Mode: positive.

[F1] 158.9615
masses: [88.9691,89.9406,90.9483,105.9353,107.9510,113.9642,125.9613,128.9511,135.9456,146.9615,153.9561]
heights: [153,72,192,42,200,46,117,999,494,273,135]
Likely inorganic or metal-containing ion. Confidence 0.80. tR 2.7 min.

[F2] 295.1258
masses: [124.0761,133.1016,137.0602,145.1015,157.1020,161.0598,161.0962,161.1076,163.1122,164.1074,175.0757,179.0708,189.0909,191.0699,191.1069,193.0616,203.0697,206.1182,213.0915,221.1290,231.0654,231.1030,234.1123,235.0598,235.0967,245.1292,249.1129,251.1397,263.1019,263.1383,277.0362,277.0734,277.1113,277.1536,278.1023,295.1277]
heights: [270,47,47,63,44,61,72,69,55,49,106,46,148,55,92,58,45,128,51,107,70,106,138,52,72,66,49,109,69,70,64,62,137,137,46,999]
By mass alone: 157.1020 C12H13+. No confident formula. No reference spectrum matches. tR 2.7 min.

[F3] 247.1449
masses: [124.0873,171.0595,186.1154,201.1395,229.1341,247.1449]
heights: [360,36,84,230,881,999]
ion: [null,null,null,"C13H17N2+ (loss of CH2O2)","C14H17N2O+ (loss of H2O)","C14H19N2O2+ (precursor)"]
Ion formula probably C14H19N2O2+. A better scan would help confirm this. Confidence 0.87. tR 2.8 min.

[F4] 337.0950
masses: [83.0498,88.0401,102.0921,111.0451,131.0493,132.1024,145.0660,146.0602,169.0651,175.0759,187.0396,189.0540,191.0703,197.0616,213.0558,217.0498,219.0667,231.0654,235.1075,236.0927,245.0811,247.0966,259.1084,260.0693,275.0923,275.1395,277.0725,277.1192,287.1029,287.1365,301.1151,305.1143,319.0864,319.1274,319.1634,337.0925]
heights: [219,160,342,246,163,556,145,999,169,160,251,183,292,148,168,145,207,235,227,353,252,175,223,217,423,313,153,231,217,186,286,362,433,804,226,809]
ion: ["C5H7O+","C3H6NO2+","C5H12NO+","C6H7O2+","C9H7O+","C6H14NO2+","C10H9O+ (loss of C6H9ClN2O3)","C9H8NO+ (loss of C7H10ClNO3)","C12H9O+ (loss of C4H9ClN2O3)","C11H11O2+ (loss of C5H7ClN2O2)","C11H7O3+ (loss of C5H11ClN2O)",null,"C11H11O3+ (loss of C5H7ClN2O)","C13H9O2+ (loss of C3H9ClN2O2)","C13H9O3+ (loss of C3H9ClN2O)","C12H9O4+ (loss of C4H9ClN2)","C12H11O4+ (loss of C4H7ClN2)","C13H11O4+ (loss of C3H7ClN2)","C12H15N2O3+ (loss of C4H3ClO)","C12H14NO4+ (loss of C4H4ClN)","C14H13O4+ (loss of C2H5ClN2)","C14H15O4+ (loss of C2H3ClN2)","C14H15N2O3+ (loss of C2H3ClO)","C11H15ClNO4+ (loss of C5H3N)",null,null,null,"C14H17N2O4+ (loss of C2HCl)","C15H15N2O4+ (loss of CH3Cl)",null,null,null,"C16H16ClN2O3+ (loss of H2O)",null,null,"C16H18ClN2O4+ (precursor)"]
Ion formula probably C16H18ClN2O4+. Confidence 0.50. tR 2.6 min.

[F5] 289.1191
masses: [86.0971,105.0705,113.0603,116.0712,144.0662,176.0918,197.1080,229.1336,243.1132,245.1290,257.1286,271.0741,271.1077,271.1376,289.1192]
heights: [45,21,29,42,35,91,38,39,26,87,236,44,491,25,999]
ion: ["C5H12N+","C8H9+ (loss of C7H8N2O4)","C6H9O2+ (loss of C9H8N2O2)","C5H10NO2+ (loss of C10H7NO2)","C6H10NO3+ (loss of C9H7NO)",null,"C13H13N2+ (loss of C2H4O4)",null,"C14H15N2O2+ (loss of CH2O2)","C14H17N2O2+ (loss of CO2)",null,null,"C15H15N2O3+ (loss of H2O)",null,"C15H17N2O4+ (precursor)"]
Ion formula probably C15H17N2O4+. A better scan would help confirm this. Confidence 0.89. tR 2.8 min.

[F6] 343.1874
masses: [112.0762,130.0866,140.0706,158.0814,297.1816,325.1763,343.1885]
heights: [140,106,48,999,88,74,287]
Candidate ion formulas, none certain: C16H27N2O6+ 0.86. If right, neutral C16H26N2O6, [M+H]+. If C16H27N2O6+: fragment formulas: 325.1763 C16H25N2O5+, 297.1816 C15H25N2O4+, 158.0814 C7H12NO3+, 140.0706 C7H10NO2+, 130.0866 C6H12NO2+, 112.0762 C6H10NO+. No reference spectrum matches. tR 2.6 min.

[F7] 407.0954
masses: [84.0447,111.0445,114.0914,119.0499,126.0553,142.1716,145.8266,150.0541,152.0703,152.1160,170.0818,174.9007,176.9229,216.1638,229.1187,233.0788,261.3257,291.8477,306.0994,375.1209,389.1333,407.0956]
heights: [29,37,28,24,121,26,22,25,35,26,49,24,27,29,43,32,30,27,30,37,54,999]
The ion is C17H20NaO10+. Another ion of the same compound would help confirm this. tR 2.6 min.

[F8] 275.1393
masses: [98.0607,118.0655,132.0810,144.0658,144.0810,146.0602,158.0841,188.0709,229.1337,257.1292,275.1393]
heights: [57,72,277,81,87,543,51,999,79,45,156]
ion: ["C5H8NO+ (loss of C10H11NO2)","C8H8N+ (loss of C7H11NO3)","C9H10N+ (loss of C6H9NO3)","C6H10NO3+ (loss of C9H9N)","C10H10N+ (loss of C5H9NO3)","C9H8NO+ (loss of C6H11NO2)",null,"C11H10NO2+ (loss of C4H9NO)","C14H17N2O+ (loss of CH2O2)","C15H17N2O2+ (loss of H2O)","C15H19N2O3+ (precursor)"]
[M+H]+ of C15H18N2O3; a weak lead is 3-(1H-indol-3-yl)-2-(2-methylpropanamido)propanoic acid, CC(C)C(=O)NC(Cc1c[nH]c2ccccc12)C(=O)O or something close to it. Confidence 0.52. tR 2.8 min.

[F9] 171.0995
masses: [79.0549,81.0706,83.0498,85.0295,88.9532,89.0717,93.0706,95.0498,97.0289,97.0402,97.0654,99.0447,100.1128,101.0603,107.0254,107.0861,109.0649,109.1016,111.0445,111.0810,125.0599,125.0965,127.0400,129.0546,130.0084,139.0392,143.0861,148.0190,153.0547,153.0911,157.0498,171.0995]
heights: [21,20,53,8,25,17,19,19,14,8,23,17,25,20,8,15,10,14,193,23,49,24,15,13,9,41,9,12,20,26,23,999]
By mass alone: 101.0603 C5H9O2+, 99.0447 C5H7O2+, 97.0654 C6H9O+, 95.0498 C6H7O+. No confident formula. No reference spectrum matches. tR 2.8 min.

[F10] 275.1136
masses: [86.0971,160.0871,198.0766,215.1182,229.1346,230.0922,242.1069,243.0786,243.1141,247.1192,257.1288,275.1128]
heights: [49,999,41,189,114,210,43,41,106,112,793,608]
Ion formula probably C12H19O7+. A better scan would help confirm this. tR 2.5 min.

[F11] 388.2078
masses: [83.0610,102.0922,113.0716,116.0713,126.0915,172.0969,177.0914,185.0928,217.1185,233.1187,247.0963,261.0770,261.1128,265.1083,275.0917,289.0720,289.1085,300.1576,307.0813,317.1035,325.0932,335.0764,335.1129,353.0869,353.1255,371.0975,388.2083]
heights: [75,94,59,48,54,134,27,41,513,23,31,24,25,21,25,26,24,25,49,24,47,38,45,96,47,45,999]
By mass alone: 116.0713 C5H10NO2+, 113.0716 C5H9N2O+, 102.0922 C5H12NO+, 83.0610 C4H7N2+. Candidate ion formulas, none certain: C17H30N3O7+ 0.09. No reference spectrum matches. tR 2.5 min.

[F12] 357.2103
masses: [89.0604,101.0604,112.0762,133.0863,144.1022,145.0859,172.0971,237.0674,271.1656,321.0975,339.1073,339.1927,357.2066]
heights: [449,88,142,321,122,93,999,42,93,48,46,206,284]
Likely formula C15H32O9 ([M+H]+, ion C15H33O9+). Much of the strong signal is not assigned to this ion. tR 2.7 min.

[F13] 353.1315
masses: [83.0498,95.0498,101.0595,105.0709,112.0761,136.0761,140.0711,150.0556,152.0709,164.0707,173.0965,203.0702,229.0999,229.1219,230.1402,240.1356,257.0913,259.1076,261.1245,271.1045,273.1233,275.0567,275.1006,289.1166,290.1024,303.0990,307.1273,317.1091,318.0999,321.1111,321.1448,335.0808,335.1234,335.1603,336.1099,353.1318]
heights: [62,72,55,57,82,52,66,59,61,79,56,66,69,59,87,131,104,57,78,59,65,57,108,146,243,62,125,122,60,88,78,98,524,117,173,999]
Losses from the precursor: H2O to 335.1234, CH2O2 to 307.1273, CH2O2 + H2O to 289.1166. By mass alone: 105.0709 C8H9+, 95.0498 C6H7O+, 83.0498 C5H7O+. No confident formula. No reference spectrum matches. tR 2.7 min.

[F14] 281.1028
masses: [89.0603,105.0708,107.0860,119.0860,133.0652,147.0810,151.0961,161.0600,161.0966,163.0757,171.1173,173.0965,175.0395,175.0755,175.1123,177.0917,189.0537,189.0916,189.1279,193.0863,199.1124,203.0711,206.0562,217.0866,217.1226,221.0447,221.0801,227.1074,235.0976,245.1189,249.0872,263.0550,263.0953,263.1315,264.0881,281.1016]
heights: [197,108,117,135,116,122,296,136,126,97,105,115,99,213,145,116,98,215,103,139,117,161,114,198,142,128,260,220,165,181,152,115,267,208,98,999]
ion: ["C4H9O2+ (loss of C10H8O4)","C8H9+ (loss of C6H8O6)","C8H11+ (loss of C6H6O6)","C9H11+ (loss of C5H6O6)","C9H9O+ (loss of C5H8O5)","C10H11O+ (loss of C4H6O5)",null,"C10H9O2+ (loss of C4H8O4)","C11H13O+ (loss of C3H4O5)","C10H11O2+ (loss of C4H6O4)",null,"C12H13O+ (loss of C2H4O5)","C10H7O3+ (loss of C4H10O3)","C11H11O2+ (loss of C3H6O4)","C12H15O+ (loss of C2H2O5)","C11H13O2+ (loss of C3H4O4)",null,"C12H13O2+ (loss of C2H4O4)",null,"C11H13O3+ (loss of C3H4O3)",null,"C12H11O3+ (loss of C2H6O3)",null,"C13H13O3+ (loss of CH2O2 + H2O)",null,"C11H9O5+ (loss of C3H8O)",null,null,"C13H15O4+ (loss of CH2O2)",null,null,null,null,null,null,"C14H17O6+ (precursor)"]
Ion formula probably C14H17O6+. Confidence 0.82. tR 2.8 min.

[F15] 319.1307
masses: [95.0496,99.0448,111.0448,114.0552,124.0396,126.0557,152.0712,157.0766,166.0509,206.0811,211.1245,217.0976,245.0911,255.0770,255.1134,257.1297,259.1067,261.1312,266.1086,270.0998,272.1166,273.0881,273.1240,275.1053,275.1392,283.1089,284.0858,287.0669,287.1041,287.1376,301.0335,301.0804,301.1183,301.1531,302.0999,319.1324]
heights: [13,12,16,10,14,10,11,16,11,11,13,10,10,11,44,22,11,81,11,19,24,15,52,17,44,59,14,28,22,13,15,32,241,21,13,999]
By mass alone: 157.0766 C10H9N2+, 111.0448 C6H7O2+, 99.0448 C5H7O2+. No confident formula. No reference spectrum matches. tR 2.7 min.

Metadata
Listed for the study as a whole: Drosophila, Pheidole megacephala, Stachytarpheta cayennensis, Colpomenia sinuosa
Acquired on: Q Exactive
This injection: method: C18 reverse phase, positive mode, Q Exactive; extract: methanol (100%); latitude and longitude as deposited: 21.63 N, 158.04 W; material: seawater dissolved organic matter
Title: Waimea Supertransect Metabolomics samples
